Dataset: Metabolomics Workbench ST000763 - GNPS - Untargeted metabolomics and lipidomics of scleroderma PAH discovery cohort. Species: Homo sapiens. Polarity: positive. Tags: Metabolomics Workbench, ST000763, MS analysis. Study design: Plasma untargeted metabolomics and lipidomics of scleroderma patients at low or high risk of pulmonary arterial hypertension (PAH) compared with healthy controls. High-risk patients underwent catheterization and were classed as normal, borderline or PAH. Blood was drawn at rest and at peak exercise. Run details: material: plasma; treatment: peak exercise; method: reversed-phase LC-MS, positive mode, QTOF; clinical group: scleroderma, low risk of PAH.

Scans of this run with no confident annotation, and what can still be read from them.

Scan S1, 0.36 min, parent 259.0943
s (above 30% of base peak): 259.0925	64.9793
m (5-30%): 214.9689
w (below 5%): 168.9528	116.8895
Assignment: Best ion formula, uncertain: C13H16NaO4+. This ion alone may not settle the call.

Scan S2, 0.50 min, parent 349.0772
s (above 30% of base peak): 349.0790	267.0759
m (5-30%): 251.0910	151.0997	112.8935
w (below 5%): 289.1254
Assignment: Ranked ion formulas (unconfirmed): C14H13N4O7+, score 0.21.

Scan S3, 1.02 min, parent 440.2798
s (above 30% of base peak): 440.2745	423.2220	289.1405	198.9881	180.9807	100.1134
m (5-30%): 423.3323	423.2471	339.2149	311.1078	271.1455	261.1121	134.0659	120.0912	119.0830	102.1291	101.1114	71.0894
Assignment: Not annotated.

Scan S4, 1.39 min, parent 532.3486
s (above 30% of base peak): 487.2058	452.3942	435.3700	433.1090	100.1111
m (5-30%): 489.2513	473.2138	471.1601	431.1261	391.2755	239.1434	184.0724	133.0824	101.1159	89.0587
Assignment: Mass differences fit SO3 to 452.3942. Low-mass fragments fit 100.1111 C6H14N+.

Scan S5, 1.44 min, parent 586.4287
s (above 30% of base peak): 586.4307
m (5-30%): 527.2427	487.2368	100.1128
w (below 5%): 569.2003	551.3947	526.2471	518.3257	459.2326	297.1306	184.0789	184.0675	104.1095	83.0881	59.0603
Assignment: Low-mass fragments fit 100.1128 C6H14N+, 59.0603 C2H7N2+.

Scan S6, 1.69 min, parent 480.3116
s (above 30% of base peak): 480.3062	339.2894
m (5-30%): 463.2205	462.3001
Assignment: Ranked ion formulas (unconfirmed): C30H42NO4+, score 0.74.

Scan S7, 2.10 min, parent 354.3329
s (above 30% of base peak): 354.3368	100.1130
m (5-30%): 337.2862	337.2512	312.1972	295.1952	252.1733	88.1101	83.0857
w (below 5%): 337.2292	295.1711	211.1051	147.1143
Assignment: Low-mass fragments fit 100.1130 C6H14N+, 83.0857 C6H11+.

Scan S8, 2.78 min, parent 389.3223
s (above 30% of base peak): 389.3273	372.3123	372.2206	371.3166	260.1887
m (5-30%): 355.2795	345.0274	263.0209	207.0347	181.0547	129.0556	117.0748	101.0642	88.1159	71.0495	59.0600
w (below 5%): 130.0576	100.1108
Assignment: Low-mass fragments fit 129.0556 C6H9O3+, 59.0600 C2H7N2+.

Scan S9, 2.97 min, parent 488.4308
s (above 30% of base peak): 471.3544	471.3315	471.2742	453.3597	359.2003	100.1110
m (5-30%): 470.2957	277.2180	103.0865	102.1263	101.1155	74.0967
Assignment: Best ion formula, uncertain: C28H58NO5+. This ion alone may not settle the call.

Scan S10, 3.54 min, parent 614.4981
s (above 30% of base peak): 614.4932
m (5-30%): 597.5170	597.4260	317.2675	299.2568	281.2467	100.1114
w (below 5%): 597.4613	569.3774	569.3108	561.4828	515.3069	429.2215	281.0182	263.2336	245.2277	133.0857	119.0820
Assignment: Low-mass fragments fit 100.1114 C6H14N+.

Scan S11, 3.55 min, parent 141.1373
s (above 30% of base peak): 141.1380 [C8H17N2+ precursor]	100.1124 [C6H14N+]	83.0875	55.0572
m (5-30%): 84.0812 [C5H10N+]
Assignment: Best ion formula, uncertain: C8H17N2+.

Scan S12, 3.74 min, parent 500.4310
s (above 30% of base peak): 500.4362 [C29H58NO5+ precursor]	374.9813	100.1124 [C6H14N+]
m (5-30%): 465.2964	401.2474	318.9061	102.1330	88.1147
w (below 5%): 83.0902
Assignment: Best ion formula, uncertain: C29H58NO5+. A better scan would help confirm this.

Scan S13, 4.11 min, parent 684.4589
s (above 30% of base peak): 684.4590 [C37H67NO8P+ precursor]
m (5-30%): 184.0730 [C5H15NO4P+]
w (below 5%): 667.5349
Assignment: Best ion formula, uncertain: C37H67NO8P+.

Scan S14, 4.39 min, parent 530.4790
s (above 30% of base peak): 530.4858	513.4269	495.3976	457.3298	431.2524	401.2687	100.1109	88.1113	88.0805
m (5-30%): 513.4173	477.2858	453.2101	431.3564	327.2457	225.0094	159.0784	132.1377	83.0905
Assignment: Low-mass fragments fit 132.1377 C7H18NO+, 88.1113 C5H14N+.

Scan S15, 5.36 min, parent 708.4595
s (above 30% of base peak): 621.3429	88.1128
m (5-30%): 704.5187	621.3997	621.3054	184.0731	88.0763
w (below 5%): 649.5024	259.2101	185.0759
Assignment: Best ion formula, uncertain: C39H67NO8P+.

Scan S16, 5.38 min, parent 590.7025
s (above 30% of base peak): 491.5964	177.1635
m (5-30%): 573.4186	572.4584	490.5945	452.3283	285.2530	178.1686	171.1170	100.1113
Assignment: Low-mass fragments fit 171.1170 C13H15+, 100.1113 C6H14N+.

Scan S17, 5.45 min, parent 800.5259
s (above 30% of base peak): 800.5206 [C44H76NNaO8P+ precursor]
m (5-30%): 742.5367	741.4464 [C41H67NaO8P+]	617.4525
w (below 5%): 797.9605	617.5098	595.4677	513.2371 [C27H39NaO6P+]	185.0752	184.0722 [C9H12O4+•]	146.9835 [C4H4O4P+]
Assignment: A weak lead: PC 36:6, C44H76NO8P, [M+Na]+.

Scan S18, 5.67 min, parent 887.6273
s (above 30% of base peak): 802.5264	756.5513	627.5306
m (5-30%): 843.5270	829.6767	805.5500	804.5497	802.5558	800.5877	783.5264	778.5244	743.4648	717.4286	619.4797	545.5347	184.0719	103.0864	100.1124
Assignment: Low-mass fragments fit 103.0864 C4H11N2O+, 100.1124 C6H14N+.

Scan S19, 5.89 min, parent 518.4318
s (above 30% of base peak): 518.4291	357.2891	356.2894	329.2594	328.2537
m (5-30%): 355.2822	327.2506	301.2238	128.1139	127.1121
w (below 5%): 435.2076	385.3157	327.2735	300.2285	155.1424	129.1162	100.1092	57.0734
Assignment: Ion formula C29H58NO6+; adduct and structure open. What was isolated is the M+2 isotope of that ion.

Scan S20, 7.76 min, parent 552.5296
s (above 30% of base peak): 552.5323 [C35H70NO3+ precursor]	534.5256 [C35H68NO2+]	282.2790 [C18H36NO+]	264.2678 [C18H34N+]
w (below 5%): 462.2944
Assignment: Likely the lipid Cer 35:1;O2 (C35H69NO3, [M+H]+).

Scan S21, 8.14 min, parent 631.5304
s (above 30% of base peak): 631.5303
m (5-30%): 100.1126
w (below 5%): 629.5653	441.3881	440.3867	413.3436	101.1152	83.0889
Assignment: Ion formula C38H72NaO5+; adduct and structure open. This ion alone may not settle the call.

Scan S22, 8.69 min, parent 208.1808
s (above 30% of base peak): 208.1822 [C12H22N3+ precursor]	166.1331 [C9H16N3+]	149.0648	124.0877 [C6H10N3+]
m (5-30%): 149.0945	107.0563
Assignment: Best ion formula, uncertain: C12H22N3+.
Possible structures for C12H21N3 [M+H]+ (probability): 0.14 4,6-dimethyl-N,N-dipropylpyrimidin-2-amine, CCCN(CCC)c1nc(C)cc(C)n1 | 0.86 other

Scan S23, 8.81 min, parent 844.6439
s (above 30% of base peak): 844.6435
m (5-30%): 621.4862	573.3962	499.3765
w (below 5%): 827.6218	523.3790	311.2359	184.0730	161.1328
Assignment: Mass differences fit NH3 to 827.6218. Low-mass fragments fit 161.1328 C12H17+.

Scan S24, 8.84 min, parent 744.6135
s (above 30% of base peak): 744.6116 [C46H82NO6+ precursor]	521.4556 [C33H61O4+]
m (5-30%): 501.3931 [C32H53O4+]	499.3766 [C32H51O4+]	473.3611 [C30H49O4+]	471.3458 [C30H47O4+]	161.1322 [C12H17+]
Assignment: Best ion formula, uncertain: C46H82NO6+.

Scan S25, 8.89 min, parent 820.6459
s (above 30% of base peak): 820.6431 [C52H86NO6+ precursor]
m (5-30%): 803.6134	597.4859 [C39H65O4+]	499.3772 [C32H51O4+]
w (below 5%): 549.3937 [C36H53O4+]	527.4085 [C34H55O4+]	525.3907	523.3792 [C34H51O4+]	311.2572 [C19H35O3+]	287.2376 [C20H31O+]	269.2262 [C20H29+]	161.1322 [C12H17+]
Assignment: Best ion formula, uncertain: C52H86NO6+.
